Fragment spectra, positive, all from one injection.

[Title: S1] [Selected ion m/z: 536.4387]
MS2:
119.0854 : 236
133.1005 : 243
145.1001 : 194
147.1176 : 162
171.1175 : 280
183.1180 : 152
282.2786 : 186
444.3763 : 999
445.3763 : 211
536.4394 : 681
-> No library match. Formula: undetermined. Precursor loses C3H9NO2 to 445.3763. Retention 504 s.

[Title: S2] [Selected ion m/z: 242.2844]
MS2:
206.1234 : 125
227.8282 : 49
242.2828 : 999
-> Composition C16H36N+; not identified further. This scan alone may not settle the call. Retention 505 s.

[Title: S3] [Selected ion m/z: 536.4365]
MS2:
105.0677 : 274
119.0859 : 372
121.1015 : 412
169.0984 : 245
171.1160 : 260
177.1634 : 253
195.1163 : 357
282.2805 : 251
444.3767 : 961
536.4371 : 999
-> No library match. Formula: undetermined. Retention 507 s.

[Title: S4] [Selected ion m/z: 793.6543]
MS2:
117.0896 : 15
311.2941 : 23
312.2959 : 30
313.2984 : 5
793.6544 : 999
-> Ion formula probably C46H90NaO8+. Another ion of the same compound would help confirm this. Retention 519 s.

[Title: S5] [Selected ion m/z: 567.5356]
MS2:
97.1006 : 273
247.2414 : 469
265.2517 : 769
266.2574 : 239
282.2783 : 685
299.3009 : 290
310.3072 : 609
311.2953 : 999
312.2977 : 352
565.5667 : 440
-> Composition C36H71O4+; not identified further. Some main peaks are unassigned, so the spectrum may be mixed. Retention 521 s.

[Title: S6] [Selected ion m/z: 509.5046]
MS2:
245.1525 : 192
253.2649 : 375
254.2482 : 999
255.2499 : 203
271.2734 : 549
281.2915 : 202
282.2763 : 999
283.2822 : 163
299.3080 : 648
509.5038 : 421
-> Composition C32H65N2O2+; not identified further. This scan alone may not settle the call. Retention 522 s.

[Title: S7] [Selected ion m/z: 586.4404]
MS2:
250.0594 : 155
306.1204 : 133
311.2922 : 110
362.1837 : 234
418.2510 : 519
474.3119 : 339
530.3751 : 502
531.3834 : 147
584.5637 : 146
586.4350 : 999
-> C36H61NO3P+; most likely C36H60NO3P as [M+H]+. No structure assigned. Retention 522 s.
Annotated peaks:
586.4350: precursor
531.3834: C32H54NO3P+•
530.3751: C32H53NO3P+ (C4H8 lost)
474.3119: C28H45NO3P+ (C8H16 lost)
418.2510: C24H37NO3P+ (C12H24 lost)

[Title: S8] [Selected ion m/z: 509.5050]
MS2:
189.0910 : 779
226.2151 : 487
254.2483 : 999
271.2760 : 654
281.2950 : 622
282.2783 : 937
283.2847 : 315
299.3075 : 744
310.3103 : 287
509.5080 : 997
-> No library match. Formula candidates: C32H65N2O2+, score 0.48. Retention 522 s.

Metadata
Instrument: maXis
Sample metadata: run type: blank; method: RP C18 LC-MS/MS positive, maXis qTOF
Data set: AMG 500 antibiotics 09222016
